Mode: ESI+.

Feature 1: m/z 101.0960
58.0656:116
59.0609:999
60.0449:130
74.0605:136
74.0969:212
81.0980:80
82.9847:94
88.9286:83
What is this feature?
Ion formula probably C6H13O+. This scan alone may not settle the call. Some main peaks are unassigned, so the spectrum may be mixed. Observed at 10.8 min.

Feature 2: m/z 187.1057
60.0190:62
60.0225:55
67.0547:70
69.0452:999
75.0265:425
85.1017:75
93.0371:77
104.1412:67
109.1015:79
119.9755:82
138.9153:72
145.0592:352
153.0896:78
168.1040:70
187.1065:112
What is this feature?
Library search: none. Formula: undetermined. Mass differences fit C3H6 to 145.0592. By mass alone: 145.0592 C5H9N2O3+. Observed at 10.9 min.

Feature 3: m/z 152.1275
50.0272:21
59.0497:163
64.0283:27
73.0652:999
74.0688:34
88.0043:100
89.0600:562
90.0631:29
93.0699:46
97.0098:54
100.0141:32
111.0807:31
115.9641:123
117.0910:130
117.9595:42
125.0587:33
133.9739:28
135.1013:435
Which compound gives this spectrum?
[M+NH4]+ of C6H14O3, probably 2-(2-Ethoxyethoxy)ethanol, CCOCCOCCO. Likely class: Organooxygen compounds. Confidence 0.80. Observed at 10.9 min.
Chance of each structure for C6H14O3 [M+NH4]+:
2-(2-Ethoxyethoxy)ethanol, CCOCCOCCO (0.80)
none of these (0.20)
Peak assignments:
135.1013: C6H15O3+ (NH3 lost)
117.0910: C6H13O2+ (H2O + NH3 lost)
89.0600: C4H9O2+ (C2H9NO lost)
73.0652: C4H9O+ (*CCOCC)
59.0497: C3H7O+ (C3H11NO2 lost)

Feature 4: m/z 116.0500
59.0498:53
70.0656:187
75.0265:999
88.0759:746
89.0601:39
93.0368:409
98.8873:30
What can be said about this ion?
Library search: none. Formula: undetermined. Observed at 10.9 min.

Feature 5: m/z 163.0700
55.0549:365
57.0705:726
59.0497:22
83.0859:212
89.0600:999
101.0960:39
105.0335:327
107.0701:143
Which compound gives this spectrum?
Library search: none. Formula candidates: C5H11N2O4+ (score 0.47, explains 68%). By mass alone: 107.0701 C4H11O3+, 89.0600 C4H9O2+. Observed at 10.9 min.

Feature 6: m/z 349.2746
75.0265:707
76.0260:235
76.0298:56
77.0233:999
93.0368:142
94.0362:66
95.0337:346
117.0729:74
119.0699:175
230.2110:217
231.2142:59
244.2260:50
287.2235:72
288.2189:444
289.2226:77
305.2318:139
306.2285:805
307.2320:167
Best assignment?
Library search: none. Formula: undetermined. By mass alone: 119.0699 C5H11O3+, 95.0337 C3H3N4+, 77.0233 C2H5O3+. Observed at 11.0 min.

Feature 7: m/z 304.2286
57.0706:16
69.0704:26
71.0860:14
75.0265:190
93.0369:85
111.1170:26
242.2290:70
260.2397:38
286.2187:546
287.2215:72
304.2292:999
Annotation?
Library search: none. Formula candidates: C16H34NO2S+ (score 0.30, explains 78%). Mass differences fit H2O to 286.2187. Observed at 11.0 min.

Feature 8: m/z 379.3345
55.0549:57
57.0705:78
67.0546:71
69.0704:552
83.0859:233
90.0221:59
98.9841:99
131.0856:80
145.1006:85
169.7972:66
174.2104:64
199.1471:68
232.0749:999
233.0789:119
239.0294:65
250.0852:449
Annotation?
Composition C28H43+; not identified further. This scan alone may not settle the call. Some main peaks are unassigned, so the spectrum may be mixed. Observed at 11.0 min.

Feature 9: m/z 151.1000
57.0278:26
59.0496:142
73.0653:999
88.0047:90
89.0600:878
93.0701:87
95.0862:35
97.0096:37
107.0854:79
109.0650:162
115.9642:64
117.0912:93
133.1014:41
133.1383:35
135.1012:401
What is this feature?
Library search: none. Formula: undetermined. By mass alone: 107.0854 C8H11+, 93.0701 C7H9+. Observed at 11.0 min.

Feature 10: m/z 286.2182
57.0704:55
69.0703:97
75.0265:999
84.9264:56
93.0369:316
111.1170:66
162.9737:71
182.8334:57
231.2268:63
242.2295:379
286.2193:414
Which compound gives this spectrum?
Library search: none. Formula: undetermined. Mass differences fit CO2 to 242.2295. By mass alone: 111.1170 C8H15+, 69.0703 C5H9+, 57.0704 C4H9+. Observed at 11.0 min.

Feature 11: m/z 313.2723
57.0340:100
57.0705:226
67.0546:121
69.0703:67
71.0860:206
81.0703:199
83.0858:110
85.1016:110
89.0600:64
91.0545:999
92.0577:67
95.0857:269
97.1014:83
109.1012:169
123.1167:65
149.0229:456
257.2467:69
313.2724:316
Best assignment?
Tentatively the lipid MG 16:0 (C19H38O4, [M+H-H2O]+). Confidence 0.56. Observed at 11.1 min.
Peak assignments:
313.2724: C19H37O3+ (precursor)
257.2467: C16H33O2+ (C3H4O lost)
123.1167: C9H15+
109.1012: C8H13+
97.1014: C7H13+
95.0857: C7H11+
91.0545: C7H7+
85.1016: C6H13+
83.0858: C6H11+
81.0703: C6H9+
71.0860: C5H11+
69.0703: C5H9+
67.0546: C5H7+
57.0705: C4H9+
57.0340: C3H5O+

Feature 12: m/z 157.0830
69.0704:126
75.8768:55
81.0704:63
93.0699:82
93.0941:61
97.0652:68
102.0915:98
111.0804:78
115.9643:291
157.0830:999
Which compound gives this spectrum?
Composition C6H14NaO3+; not identified further. This ion alone may not settle the call. Observed at 11.1 min.

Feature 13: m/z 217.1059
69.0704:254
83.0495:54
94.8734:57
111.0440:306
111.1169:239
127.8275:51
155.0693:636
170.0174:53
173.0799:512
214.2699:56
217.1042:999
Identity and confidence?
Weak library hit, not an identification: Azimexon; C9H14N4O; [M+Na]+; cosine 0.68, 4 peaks. Formula candidates: C10H17O5+ (score 0.76, explains 78%). If right, neutral C10H16O5, [M+H]+. Under C10H17O5+: peaks explained: 173.0799 C8H13O4+, 155.0693 C8H11O3+, 111.1169 C8H15+, 111.0440 C6H7O2+, 83.0495 C5H7O+, 69.0704 C5H9+. Observed at 11.1 min.

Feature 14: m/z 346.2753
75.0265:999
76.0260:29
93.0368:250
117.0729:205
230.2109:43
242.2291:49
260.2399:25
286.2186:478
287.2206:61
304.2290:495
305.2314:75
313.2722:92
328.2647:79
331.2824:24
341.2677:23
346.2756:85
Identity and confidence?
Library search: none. Formula candidates: C19H40NO2S+ (score 0.15, explains 70%). Mass differences fit C3H6 to 304.2290. Observed at 11.1 min.

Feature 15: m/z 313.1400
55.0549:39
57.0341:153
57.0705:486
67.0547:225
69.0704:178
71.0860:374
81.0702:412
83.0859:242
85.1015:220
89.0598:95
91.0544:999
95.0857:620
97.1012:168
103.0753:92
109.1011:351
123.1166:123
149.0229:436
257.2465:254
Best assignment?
[M+H]+ of C19H20O4; probably Benzyl butyl phthalate, CCCCOC(=O)c1ccccc1C(=O)OCc1ccccc1 or a near isomer. This scan alone may not settle the call. Confidence 0.72. Observed at 11.1 min.
Chance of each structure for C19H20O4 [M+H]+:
Benzyl butyl phthalate, CCCCOC(=O)c1ccccc1C(=O)OCc1ccccc1 (0.72)
none of these (0.28)
Peak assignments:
149.0229: C8H5O3+
123.1166: C9H15+
109.1011: C8H13+
103.0753: C5H11O2+
97.1012: C7H13+
95.0857: C7H11+
91.0544: C7H7+
85.1015: C6H13+
83.0859: C6H11+
81.0702: C6H9+
71.0860: C5H11+
69.0704: C5H9+
67.0547: C5H7+
57.0705: C4H9+
57.0341: C3H5O+

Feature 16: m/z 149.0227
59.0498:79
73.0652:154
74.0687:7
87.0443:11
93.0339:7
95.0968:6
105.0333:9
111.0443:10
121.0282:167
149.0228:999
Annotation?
Composition C8H5O3+; not identified further. Observed at 11.1 min.

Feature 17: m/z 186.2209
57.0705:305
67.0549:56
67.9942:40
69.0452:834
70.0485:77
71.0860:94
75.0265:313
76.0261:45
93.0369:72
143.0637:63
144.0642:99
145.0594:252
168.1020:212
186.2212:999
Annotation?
Composition C12H28N+; not identified further. This scan alone may not settle the call. Some main peaks are unassigned, so the spectrum may be mixed. Observed at 11.2 min.

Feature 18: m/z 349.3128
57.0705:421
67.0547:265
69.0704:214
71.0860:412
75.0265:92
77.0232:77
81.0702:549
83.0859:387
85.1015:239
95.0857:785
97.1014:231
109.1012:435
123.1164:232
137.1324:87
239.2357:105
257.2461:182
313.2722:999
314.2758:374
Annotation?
Probably MG 16:0, C19H38O4, as [M+NH4]+. What was isolated is the M+1 isotope of that ion. Confidence 0.83. Observed at 11.2 min.

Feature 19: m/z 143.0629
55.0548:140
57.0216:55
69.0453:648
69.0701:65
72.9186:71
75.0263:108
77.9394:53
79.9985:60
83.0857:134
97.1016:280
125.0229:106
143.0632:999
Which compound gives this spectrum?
Ion C6H11N2S+, likely [M+H]+ of C6H10N2S; structure open. This scan alone may not settle the call. Confidence 0.83. Observed at 11.2 min.
Chance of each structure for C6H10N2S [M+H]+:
3-imidazol-1-ylpropane-1-thiol, SCCCn1ccnc1 (0.34)
none of these (0.66)
Peak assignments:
143.0632: C6H11N2S+ (precursor)
83.0857: C6H11+ (N2S lost)
75.0263: C3H7S+ (C3H4N2 lost)
69.0701: C5H9+ (CH2N2S lost)
69.0453: C3H5N2+ (C3H6S lost)
55.0548: C4H7+ (C2H4N2S lost)

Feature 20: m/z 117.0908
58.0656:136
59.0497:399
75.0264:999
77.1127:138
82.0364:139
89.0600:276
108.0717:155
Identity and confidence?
Composition C6H13O2+; not identified further. This scan alone may not settle the call. Some main peaks are unassigned, so the spectrum may be mixed. Observed at 11.2 min.

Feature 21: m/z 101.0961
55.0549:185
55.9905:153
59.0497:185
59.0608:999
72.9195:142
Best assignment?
Ion formula probably C6H13O+. Some main peaks are unassigned, so the spectrum may be mixed. Observed at 11.2 min.

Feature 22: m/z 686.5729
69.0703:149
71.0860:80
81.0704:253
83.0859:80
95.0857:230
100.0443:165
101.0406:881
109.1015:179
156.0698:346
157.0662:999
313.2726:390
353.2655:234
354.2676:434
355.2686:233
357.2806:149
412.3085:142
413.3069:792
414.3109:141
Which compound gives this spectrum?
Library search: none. Formula: undetermined. By mass alone: 109.1015 C8H13+, 95.0857 C7H11+, 83.0859 C6H11+, 81.0704 C6H9+, 71.0860 C5H11+, 69.0703 C5H9+. Observed at 11.2 min.

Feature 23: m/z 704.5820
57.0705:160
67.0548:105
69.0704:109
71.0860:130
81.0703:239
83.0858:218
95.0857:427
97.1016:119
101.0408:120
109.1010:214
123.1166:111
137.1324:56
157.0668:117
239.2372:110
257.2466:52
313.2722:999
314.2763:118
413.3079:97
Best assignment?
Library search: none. Formula: undetermined. By mass alone: 137.1324 C10H17+, 109.1010 C8H13+, 97.1016 C7H13+, 95.0857 C7H11+, 83.0858 C6H11+, 81.0703 C6H9+, 71.0860 C5H11+, 69.0704 C5H9+, 67.0548 C5H7+, 57.0705 C4H9+. Observed at 11.2 min.

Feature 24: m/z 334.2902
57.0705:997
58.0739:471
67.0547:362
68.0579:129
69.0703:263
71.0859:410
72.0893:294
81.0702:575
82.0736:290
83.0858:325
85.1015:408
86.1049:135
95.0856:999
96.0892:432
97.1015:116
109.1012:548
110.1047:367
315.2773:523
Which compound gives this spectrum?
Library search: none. Formula: undetermined. By mass alone: 109.1012 C8H13+, 97.1015 C7H13+, 95.0856 C7H11+, 85.1015 C6H13+, 83.0858 C6H11+, 81.0702 C6H9+, 71.0859 C5H11+, 69.0703 C5H9+, 67.0547 C5H7+, 57.0705 C4H9+. Observed at 11.2 min.

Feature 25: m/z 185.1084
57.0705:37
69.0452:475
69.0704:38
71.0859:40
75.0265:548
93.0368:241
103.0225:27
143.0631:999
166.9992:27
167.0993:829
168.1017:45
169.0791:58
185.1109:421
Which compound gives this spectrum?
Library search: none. Formula: undetermined. Mass differences fit H2O to 167.0993. Observed at 11.3 min.

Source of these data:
Listed for the study as a whole: Bacteria, Fungi
Acquired on: Q Exactive Plus
Material: building material coupon swab
Setting: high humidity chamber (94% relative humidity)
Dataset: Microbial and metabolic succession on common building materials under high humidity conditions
Tags: metabolomics, built environment
